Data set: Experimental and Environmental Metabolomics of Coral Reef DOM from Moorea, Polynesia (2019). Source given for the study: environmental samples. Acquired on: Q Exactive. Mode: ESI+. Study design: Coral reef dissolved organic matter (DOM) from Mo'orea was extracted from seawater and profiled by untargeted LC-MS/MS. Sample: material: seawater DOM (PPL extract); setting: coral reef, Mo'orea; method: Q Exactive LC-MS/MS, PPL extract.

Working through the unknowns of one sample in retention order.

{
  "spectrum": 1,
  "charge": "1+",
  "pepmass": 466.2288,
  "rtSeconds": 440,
  "peak_list": [[87.0442, 69, "C4H7O2+"], [105.0547, 13, "C4H9O3+"], [155.0704, 100, "C8H11O3+"], [173.0811, 34, "C8H13O4+"], [191.0915, 19, "C8H15O5+"], [241.1070, 10, "C12H17O5+"], [259.1179, 40, "C12H19O6+"], [277.1285, 17, "C12H21O7+"], [345.1548, 10, "C16H25O8+"], [363.1651, 6, "C16H27O9+"]]
}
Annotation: [M+NH4]+ of C20H32O11, probably CC(O)CC(=O)OC(C)CC(=O)OC(C)CC(=O)OC(C)CC(=O)OC(C)CC(=O)O. Likely class: Carboxylic acids and derivatives. Estimated probability 0.74.
Structure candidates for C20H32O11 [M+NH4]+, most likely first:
  74% CC(O)CC(=O)OC(C)CC(=O)OC(C)CC(=O)OC(C)CC(=O)OC(C)CC(=O)O
  26% something else

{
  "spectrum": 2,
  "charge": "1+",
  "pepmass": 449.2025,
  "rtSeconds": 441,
  "peak_list": [[81.0701, 7, "C6H9+"], [87.0443, 94, "C4H7O2+"], [89.0599, 7, "C4H9O2+"], [93.0700, 11, "C7H9+"], [95.0492, 8, "C6H7O+"], [95.0854, 7, "C7H11+"], [97.0647, 7, "C6H9O+"], [99.0442, 21, "C5H7O2+"], [105.0548, 18, "C4H9O3+"], [105.0702, 8, "C8H9+"], [107.0858, 9, "C8H11+"], [109.0649, 7, "C7H9O+"], [109.1015, 10, "C8H13+"], [119.0856, 11, "C9H11+"], [121.0647, 8, "C8H9O+"], [121.1014, 9, "C9H13+"], [123.0806, 7, "C8H11O+"], [133.1015, 8, "C10H13+"], [145.1015, 11, "C11H13+"], [155.0705, 100, "C8H11O3+"], [159.1174, 7, "C12H15+"], [173.0810, 36, "C8H13O4+"], [173.0965, 7, "C12H13O+"], [191.0914, 18, "C8H15O5+"], [259.1172, 24, "C12H19O6+"], [277.1283, 9, "C12H21O7+"], [413.1903, 7], [431.2038, 7]]
}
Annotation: Tentatively CC(O)CC(=O)OC(C)CC(=O)OC(C)CC(=O)OC(C)CC(=O)OC(C)CC(=O)O or a related isomer (C20H32O11, [M+H]+). Estimated probability 0.51.
Structure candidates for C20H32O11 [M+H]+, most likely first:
  31% CC(O)CC(=O)OC(C)CC(=O)OC(C)CC(=O)OC(C)CC(=O)OC(C)CC(=O)O
  69% something else

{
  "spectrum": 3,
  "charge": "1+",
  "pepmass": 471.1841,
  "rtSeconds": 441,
  "peak_list": [[81.0702, 3, "C6H9+"], [83.0494, 2, "C5H7O+"], [89.0597, 2, "C4H9O2+"], [93.0702, 2, "C7H9+"], [95.0857, 2, "C7H11+"], [97.0648, 2], [99.0442, 3, "C5H7O2+"], [105.0699, 2, "C8H9+"], [107.0857, 2, "C8H11+"], [109.0649, 2, "C7H9O+"], [109.1013, 2, "C8H13+"], [119.0859, 2, "C9H11+"], [121.1015, 2, "C9H13+"], [123.0807, 2, "C8H11O+"], [133.1014, 2, "C10H13+"], [135.0809, 2, "C9H11O+"], [145.1013, 2, "C11H13+"], [147.1168, 2], [149.0961, 1], [159.0806, 2], [195.0631, 24, "C8H12NaO4+"], [213.0737, 16, "C8H14NaO5+"], [281.0999, 40, "C12H18NaO6+"], [299.1106, 25, "C12H20NaO7+"], [367.1370, 17, "C16H24NaO8+"], [385.1475, 15, "C16H26NaO9+ (loss of C4H6O2)"], [436.2047, 2], [471.1841, 100, "precursor"]]
}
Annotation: [M+Na]+ of C20H32O11, probably CC(O)CC(=O)OC(C)CC(=O)OC(C)CC(=O)OC(C)CC(=O)OC(C)CC(=O)O. Estimated probability 0.75.
Structure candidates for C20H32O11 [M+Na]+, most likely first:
  75% CC(O)CC(=O)OC(C)CC(=O)OC(C)CC(=O)OC(C)CC(=O)OC(C)CC(=O)O
  25% something else

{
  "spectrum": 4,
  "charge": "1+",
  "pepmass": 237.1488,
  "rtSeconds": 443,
  "peak_list": [[81.0702, 8, "C6H9+"], [93.0700, 9, "C7H9+"], [95.0857, 9, "C7H11+"], [105.0700, 9, "C8H9+"], [107.0857, 13, "C8H11+"], [109.0649, 13, "C7H9O+"], [119.0857, 12, "C9H11+"], [121.1013, 11, "C9H13+"], [123.0805, 7, "C8H11O+"], [125.0235, 26, "C6H5O3+"], [131.0857, 10, "C10H11+"], [133.1013, 12, "C10H13+"], [135.0806, 10, "C9H11O+"], [135.1168, 7, "C10H15+"], [137.0962, 19, "C9H13O+"], [145.1013, 10, "C11H13+ (loss of C3H8O3)"], [149.0962, 10, "C10H13O+ (loss of C4H8O2)"], [159.1171, 16, "C12H15+ (loss of C2H6O3)"], [163.1119, 13, "C11H15O+ (loss of C3H6O2)"], [173.1327, 12, "C13H17+ (loss of CH2O2 + H2O)"], [177.0912, 10, "C11H13O2+ (loss of C3H8O)"], [177.1276, 14, "C12H17O+ (loss of C2H4O2)"], [179.1069, 31, "C11H15O2+ (loss of C3H6O)"], [191.1434, 15, "C13H19O+ (loss of CH2O2)"], [199.0966, 100], [219.1386, 27, "C14H19O2+ (loss of H2O)"], [219.1742, 24], [237.1483, 91, "precursor"]]
}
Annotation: The ion is C14H21O3+. Estimated probability 1.00.

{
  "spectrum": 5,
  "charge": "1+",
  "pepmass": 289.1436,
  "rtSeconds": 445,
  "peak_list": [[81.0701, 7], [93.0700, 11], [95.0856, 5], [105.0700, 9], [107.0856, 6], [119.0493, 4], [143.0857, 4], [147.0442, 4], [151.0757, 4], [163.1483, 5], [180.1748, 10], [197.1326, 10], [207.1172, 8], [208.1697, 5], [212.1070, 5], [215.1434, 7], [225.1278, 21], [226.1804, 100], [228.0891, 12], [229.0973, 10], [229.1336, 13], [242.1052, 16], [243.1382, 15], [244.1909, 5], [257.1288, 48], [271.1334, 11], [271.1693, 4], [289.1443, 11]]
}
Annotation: The ion is C17H21O4+. A better scan would help confirm this. Some main peaks are unassigned, so the spectrum may be mixed.

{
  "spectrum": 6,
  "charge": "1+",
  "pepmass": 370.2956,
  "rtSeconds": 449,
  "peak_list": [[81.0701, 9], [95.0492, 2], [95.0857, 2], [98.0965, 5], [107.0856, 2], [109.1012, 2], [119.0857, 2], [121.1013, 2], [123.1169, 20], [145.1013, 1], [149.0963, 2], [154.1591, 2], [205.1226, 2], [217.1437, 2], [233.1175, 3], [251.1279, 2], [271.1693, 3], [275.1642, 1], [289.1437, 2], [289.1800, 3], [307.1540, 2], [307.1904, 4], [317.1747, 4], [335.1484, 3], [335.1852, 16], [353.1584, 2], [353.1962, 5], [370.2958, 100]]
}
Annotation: Best ion formula, uncertain: C21H40NO4+.

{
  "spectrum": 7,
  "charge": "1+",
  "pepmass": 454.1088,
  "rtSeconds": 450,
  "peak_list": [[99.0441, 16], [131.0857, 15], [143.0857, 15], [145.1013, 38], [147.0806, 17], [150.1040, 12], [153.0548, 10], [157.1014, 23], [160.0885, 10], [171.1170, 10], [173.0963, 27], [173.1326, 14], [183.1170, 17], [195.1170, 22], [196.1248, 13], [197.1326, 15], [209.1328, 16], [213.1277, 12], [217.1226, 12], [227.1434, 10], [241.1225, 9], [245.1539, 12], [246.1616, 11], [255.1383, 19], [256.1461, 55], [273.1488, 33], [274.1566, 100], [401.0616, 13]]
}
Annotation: Probably not a sample metabolite as such: calcium adduct ion, CaC18H26N2O7S+. Estimated probability 0.52.

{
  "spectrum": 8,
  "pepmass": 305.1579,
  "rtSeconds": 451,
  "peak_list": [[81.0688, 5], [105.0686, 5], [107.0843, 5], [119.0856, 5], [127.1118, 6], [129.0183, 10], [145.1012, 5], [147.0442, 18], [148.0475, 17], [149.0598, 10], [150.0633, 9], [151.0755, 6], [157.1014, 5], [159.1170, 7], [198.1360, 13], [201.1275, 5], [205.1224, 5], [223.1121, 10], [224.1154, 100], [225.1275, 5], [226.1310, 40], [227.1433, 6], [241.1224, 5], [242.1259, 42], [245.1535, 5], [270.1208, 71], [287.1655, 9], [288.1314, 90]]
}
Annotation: The ion is C17H22NO4+. What was isolated is the M+1 isotope of that ion.

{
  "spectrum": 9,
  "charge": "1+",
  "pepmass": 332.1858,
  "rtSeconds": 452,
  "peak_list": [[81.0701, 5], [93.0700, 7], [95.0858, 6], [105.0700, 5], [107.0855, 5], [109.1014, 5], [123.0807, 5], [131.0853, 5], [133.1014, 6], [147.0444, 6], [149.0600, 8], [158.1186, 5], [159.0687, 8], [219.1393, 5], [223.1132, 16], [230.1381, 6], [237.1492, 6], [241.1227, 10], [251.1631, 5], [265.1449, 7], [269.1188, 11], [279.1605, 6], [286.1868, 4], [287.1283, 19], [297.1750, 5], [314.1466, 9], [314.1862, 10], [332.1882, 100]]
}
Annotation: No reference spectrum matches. No confident formula. Neutral losses: C2H7N to 287.1283, C3H9NO2 to 241.1227. Small ions: 133.1014 C10H13+, 131.0853 C10H11+, 123.0807 C8H11O+, 109.1014 C8H13+, 107.0855 C8H11+, 105.0700 C8H9+, 95.0858 C7H11+, 93.0700 C7H9+, 81.0701 C6H9+.

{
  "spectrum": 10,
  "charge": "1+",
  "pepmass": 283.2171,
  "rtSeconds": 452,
  "peak_list": [[81.0702, 1, "C6H9+"], [83.0857, 1, "C6H11+"], [93.0702, 1, "C7H9+"], [95.0857, 1, "C7H11+"], [105.0699, 1], [107.0857, 1, "C8H11+"], [109.0650, 1], [109.1013, 1, "C8H13+"], [111.0806, 1], [119.0605, 18, "C7H7N2+"], [119.0852, 1, "C9H11+"], [121.1013, 1, "C9H13+"], [123.0804, 1], [133.1013, 1, "C10H13+"], [145.1015, 1, "C11H13+"], [149.0962, 1], [151.0757, 1], [159.1170, 1, "C12H15+"], [163.1117, 1], [173.1328, 1], [177.1274, 1], [179.1066, 1], [201.1390, 20, "C13H17N2+ (loss of C6H10)"], [205.1227, 2], [219.1386, 1], [247.1701, 1], [265.1440, 1], [283.2173, 100, "precursor"]]
}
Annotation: Ion C19H27N2+, likely [M+H]+ of C19H26N2; structure open. Estimated probability 0.86.

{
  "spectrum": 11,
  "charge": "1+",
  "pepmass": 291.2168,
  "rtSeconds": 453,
  "peak_list": [[81.0702, 59, "C6H9+"], [93.0700, 44, "C7H9+"], [95.0856, 23, "C7H11+"], [97.0649, 31, "C6H9O+"], [99.0806, 51, "C6H11O+"], [105.0700, 25, "C8H9+"], [107.0857, 37, "C8H11+"], [115.0755, 71, "C6H11O2+"], [119.0857, 23, "C9H11+"], [123.0805, 24, "C8H11O+"], [131.0858, 20, "C10H11+"], [143.0857, 23, "C11H11+"], [145.1014, 25, "C11H13+"], [151.0755, 36, "C9H11O2+"], [153.0912, 63, "C9H13O2+"], [157.1026, 22], [157.1225, 100, "C9H17O2+"], [171.0806, 25], [171.1169, 21], [185.1327, 23], [199.1483, 26], [217.1589, 30], [227.1435, 61], [231.1372, 22], [245.1539, 77], [255.1383, 24], [273.1491, 71], [273.1851, 39]]
}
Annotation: Best ion formula, uncertain: C15H31O5+. A better scan would help confirm this. Estimated probability 0.74.

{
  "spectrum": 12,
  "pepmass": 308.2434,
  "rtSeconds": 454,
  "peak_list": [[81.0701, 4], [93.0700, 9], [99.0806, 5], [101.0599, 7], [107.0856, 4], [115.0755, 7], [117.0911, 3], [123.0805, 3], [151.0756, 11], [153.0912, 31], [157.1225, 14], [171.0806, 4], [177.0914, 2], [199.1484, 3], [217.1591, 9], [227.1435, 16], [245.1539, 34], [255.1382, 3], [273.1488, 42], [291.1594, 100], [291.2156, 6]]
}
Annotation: The ion is C15H34NO5+. A better scan would help confirm this. Some main peaks are unassigned, so the spectrum may be mixed.

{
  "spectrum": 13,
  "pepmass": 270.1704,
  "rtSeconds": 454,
  "peak_list": [[95.0856, 13, "C7H11+"], [107.0856, 16, "C8H11+"], [109.1014, 12, "C8H13+"], [119.0858, 14, "C9H11+"], [133.1015, 15, "C10H13+"], [147.0442, 43, "C9H7O2+"], [147.1172, 18, "C11H15+"], [148.0477, 39], [149.0600, 32], [152.1064, 15, "C9H14NO+"], [161.1327, 13, "C12H17+"], [170.1177, 33, "C9H16NO2+"], [189.1275, 23, "C13H17O+ (loss of CH7NO3)"], [193.1227, 18, "C12H17O2+ (loss of C2H7NO2)"], [207.1382, 57, "C13H19O2+ (loss of CH5NO2)"], [208.1416, 24], [209.0922, 28], [211.0754, 16], [217.1229, 28, "C14H17O2+ (loss of 2 H2O + NH3)"], [217.1583, 17], [220.1420, 15], [224.1156, 100], [224.1644, 29, "C13H22NO2+ (loss of CH2O2)"], [235.1333, 55, "C14H19O3+ (loss of H2O + NH3)"], [235.1691, 30], [252.1604, 12, "C14H22NO3+ (loss of H2O)"], [252.1959, 15], [253.1440, 71, "C14H21O4+ (loss of NH3)"]]
}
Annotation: The ion is C14H24NO4+. Estimated probability 0.99.

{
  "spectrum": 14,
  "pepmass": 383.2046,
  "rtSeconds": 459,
  "peak_list": [[95.0491, 3, "C6H7O+"], [107.0857, 3, "C8H11+"], [109.1013, 3, "C8H13+"], [119.0857, 5, "C9H11+"], [125.0211, 7, "C4H6NaO3+"], [131.0858, 3, "C10H11+"], [133.1013, 4, "C10H13+"], [157.1015, 3, "C12H13+"], [161.0966, 4, "C11H13O+"], [193.0844, 5, "C9H14NaO3+"], [195.0998, 15, "C9H16NaO3+"], [195.1167, 3, "C15H15+"], [196.1204, 5], [210.1362, 6], [211.0944, 39, "C9H16NaO4+"], [228.1469, 6], [238.1318, 4], [255.1385, 3, "C17H19O2+"], [256.1417, 11], [270.1583, 3], [273.1494, 3, "C17H21O3+"], [274.1524, 11], [288.1674, 5], [297.1313, 39, "C13H22NaO6+ (loss of C5H10O)"], [330.1788, 3], [348.1888, 5], [366.1995, 3], [383.2046, 100, "precursor"]]
}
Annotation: Best ion formula, uncertain: C18H32NaO7+. Another ion of the same compound would help confirm this. Estimated probability 0.89.

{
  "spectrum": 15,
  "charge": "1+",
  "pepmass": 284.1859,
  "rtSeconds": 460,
  "peak_list": [[81.0702, 9, "C6H9+"], [93.0701, 11, "C7H9+"], [95.0857, 11, "C7H11+"], [99.0444, 9, "C5H7O2+"], [105.0338, 24, "C7H5O+"], [105.0698, 10, "C8H9+"], [107.0856, 18, "C8H11+"], [109.1013, 11, "C8H13+"], [113.0598, 9, "C6H9O2+"], [117.0910, 10, "C6H13O2+"], [119.0859, 12, "C9H11+"], [121.1015, 15, "C9H13+"], [133.1015, 13, "C10H13+"], [145.1015, 10, "C11H13+"], [147.1171, 13, "C11H15+"], [149.0962, 10, "C10H13O+"], [155.1068, 17, "C9H15O2+"], [161.1329, 13, "C12H17+"], [163.0756, 100], [189.1273, 18, "C13H17O+ (loss of C2H9NO3)"], [203.1433, 26, "C14H19O+ (loss of CH7NO3)"], [207.1382, 18, "C13H19O2+ (loss of C2H7NO2)"], [221.1539, 37, "C14H21O2+ (loss of CH5NO2)"], [231.1382, 32, "C15H19O2+ (loss of 2 H2O + NH3)"], [248.1358, 11], [249.1490, 73, "C15H21O3+ (loss of H2O + NH3)"], [267.1249, 10], [267.1596, 74, "C15H23O4+ (loss of NH3)"]]
}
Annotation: Ion C15H26NO4+, likely [M+NH4]+ of C15H22O4; structure open. Estimated probability 0.96.

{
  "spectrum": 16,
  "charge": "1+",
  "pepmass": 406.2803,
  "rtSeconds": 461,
  "peak_list": [[95.0857, 19, "C7H11+"], [99.0806, 23, "C6H11O+"], [107.0856, 15, "C8H11+"], [109.1014, 35, "C8H13+"], [111.0443, 23, "C6H7O2+"], [115.0757, 22, "C6H11O2+"], [125.0963, 41, "C8H13O+"], [137.0963, 24, "C9H13O+"], [145.1013, 18, "C11H13+"], [153.0913, 100, "C9H13O2+"], [155.1069, 44, "C9H15O2+"], [157.1012, 18, "C12H13+"], [171.1018, 53, "C9H15O3+"], [171.1170, 18, "C13H15+"], [173.1176, 15, "C9H17O3+"], [185.1328, 18, "C14H17+"], [189.1122, 16, "C9H17O4+"], [195.1174, 17, "C15H15+"], [209.1329, 19, "C16H17+"], [213.1276, 20, "C15H17O+"], [255.1384, 27], [273.1489, 51], [325.1801, 14], [343.2161, 58], [353.0748, 18], [353.1755, 22], [371.1863, 40], [389.1997, 47]]
}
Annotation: Ion C20H40NO7+, likely [M+NH4]+ of C20H36O7; structure open. Estimated probability 0.80.

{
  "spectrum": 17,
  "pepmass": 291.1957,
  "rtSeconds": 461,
  "peak_list": [[81.0702, 49, "C6H9+"], [93.0700, 65, "C7H9+"], [95.0856, 41, "C7H11+"], [105.0700, 42, "C8H9+"], [107.0856, 71, "C8H11+"], [119.0857, 56, "C9H11+"], [121.1014, 46, "C9H13+"], [133.0649, 39, "C9H9O+"], [133.1013, 49, "C10H13+"], [135.0807, 36, "C9H11O+"], [143.0856, 39, "C11H11+"], [145.1013, 64, "C11H13+"], [151.0756, 56, "C9H11O2+"], [153.0912, 64, "C9H13O2+"], [157.1015, 66, "C12H13+"], [159.1171, 35, "C12H15+"], [171.0807, 43], [171.1170, 48, "C13H15+"], [199.1485, 49, "C15H19+ (loss of C3H8O3)"], [213.1640, 88, "C16H21+ (loss of C2H6O3)"], [217.1591, 40, "C15H21O+ (loss of C3H6O2)"], [227.1435, 85, "C16H19O+ (loss of C2H8O2)"], [245.1541, 100, "C16H21O2+ (loss of C2H6O)"], [255.1384, 35], [259.1695, 76, "C17H23O2+ (loss of CH4O)"], [273.1496, 100], [273.1860, 44, "C18H25O2+ (loss of H2O)"], [291.1967, 58, "precursor"]]
}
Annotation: The ion is C18H27O3+. Estimated probability 1.00.

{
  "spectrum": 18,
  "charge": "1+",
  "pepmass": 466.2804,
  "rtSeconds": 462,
  "peak_list": [[81.0684, 4], [84.0428, 9], [95.0474, 4], [102.0531, 15], [107.0836, 4], [119.0835, 5], [121.0991, 3], [124.0737, 7], [125.0576, 5], [128.0686, 3], [133.0992, 5], [135.0783, 4], [142.0842, 9], [145.0992, 4], [157.0988, 4], [175.1117, 4], [222.1492, 5, "C13H20NO2+"], [234.1496, 11, "C14H20NO2+"], [341.2657, 4], [367.1888, 4], [385.2002, 6], [386.2979, 3], [403.2161, 4], [413.1931, 5], [431.2054, 10], [448.2704, 100, "C25H38NO6+ (loss of H2O)"], [449.2214, 7], [466.2815, 77, "precursor"]]
}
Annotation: The ion is C25H40NO7+. A better scan would help confirm this. Estimated probability 0.95.

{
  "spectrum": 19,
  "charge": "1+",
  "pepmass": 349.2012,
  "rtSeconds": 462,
  "peak_list": [[81.0702, 27, "C6H9+"], [93.0701, 26, "C7H9+"], [95.0857, 31, "C7H11+"], [105.0700, 25, "C8H9+"], [107.0857, 33, "C8H11+"], [109.0650, 25, "C7H9O+"], [109.1013, 31, "C8H13+"], [119.0856, 32, "C9H11+"], [121.1013, 22, "C9H13+"], [123.0807, 23, "C8H11O+"], [131.0856, 21, "C10H11+"], [133.1013, 25, "C10H13+"], [135.0805, 20, "C9H11O+"], [145.1014, 28, "C11H13+"], [151.0756, 26, "C9H11O2+"], [157.1013, 25, "C12H13+"], [159.1169, 24, "C12H15+"], [161.0964, 20, "C11H13O+"], [171.1169, 23, "C13H15+"], [183.1171, 21, "C14H15+"], [197.1329, 20, "C15H17+"], [271.1705, 20, "C18H23O2+ (loss of C2H6O3)"], [285.1863, 42], [303.1970, 23], [313.1815, 32], [331.1550, 24], [331.1923, 57], [349.2018, 100, "precursor"]]
}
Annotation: Ion C20H29O5+, likely [M+H]+ of C20H28O5; structure open. Estimated probability 0.90.
